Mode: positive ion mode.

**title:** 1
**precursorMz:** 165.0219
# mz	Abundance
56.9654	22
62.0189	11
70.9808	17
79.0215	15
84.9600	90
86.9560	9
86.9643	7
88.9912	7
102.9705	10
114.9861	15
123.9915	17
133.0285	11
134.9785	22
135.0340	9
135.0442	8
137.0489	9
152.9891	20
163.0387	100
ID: Losses from the precursor: C3H2O3 to 79.0215. Observed at 2.4 min.

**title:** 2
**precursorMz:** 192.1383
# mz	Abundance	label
61.0112	17
62.0191	19
79.0213	9
84.9603	8
119.0490	100	C8H7O+
150.9513	10
168.9624	14
172.0575	6
176.8957	6
192.1378	85	precursor
ID: Tentative composition C12H18NO+. The call may need more than this one scan. Confidence 0.57. Observed at 2.8 min.

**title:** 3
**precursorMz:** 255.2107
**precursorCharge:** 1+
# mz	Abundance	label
56.0635	4
84.9600	10
131.0854	19	C10H11+
143.0859	6	C11H11+
159.1182	7
173.1323	100	C13H17+
185.1323	31	C14H17+
232.9280	10
250.9382	8
ID: Composition C19H27+; not identified further. This scan alone may not settle the call. Confidence 0.98. Observed at 5.1 min.
Chance of each structure: C=C1CCCC2(C)c3ccc(C(C)C)cc3CCC12 as [M+H]+: 0.30 | 18-Norabieta-8,11,13-trien-4-ol, CC(C)c1ccc2c(c1)CCC1C(C)(O)CCCC21C as [M+H-H2O]+: 0.25 | C=C1CCC(C)C2c3ccc(C(C)C)cc3CCC12 as [M+H]+: 0.05 | CC1=CCC2(C)c3ccc(C(C)C)cc3CCC2C1 as [M+H]+: 0.05 | not listed: 0.35

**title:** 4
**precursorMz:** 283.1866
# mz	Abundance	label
57.9134	5
70.0657	21	C4H8N+
83.0679	5
95.9691	6
144.1018	11	C7H14NO2+
162.1124	91	C7H16NO3+ from *CCCNC(CO)(CO)CO
199.0543	5
261.0313	6
283.1859	100	precursor
ID: Likely Bis-tris propane, OCC(CO)(CO)NCCCNC(CO)(CO)CO (C11H26N2O6, [M+H]+). Class: Organonitrogen compounds. Confidence 0.72. Observed at 5.6 min.
Chance of each structure for C11H26N2O6 [M+H]+: Bis-tris propane, OCC(CO)(CO)NCCCNC(CO)(CO)CO: 0.72 | not listed: 0.28

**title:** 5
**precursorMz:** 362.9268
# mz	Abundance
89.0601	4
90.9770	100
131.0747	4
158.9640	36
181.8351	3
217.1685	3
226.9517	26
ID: Reads as salt cluster ion (C5H5O10Na6+). Confidence 0.94. Observed at 5.7 min.

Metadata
Mass spectrometer: LTQ Orbitrap
Preparation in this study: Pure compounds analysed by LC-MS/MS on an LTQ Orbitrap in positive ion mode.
Material: pure plant-isolated natural compound
Method: LTQ Orbitrap, positive mode
Run type: standard
Title: MSMS-Chooser-[PF078-Stds-01]
Repository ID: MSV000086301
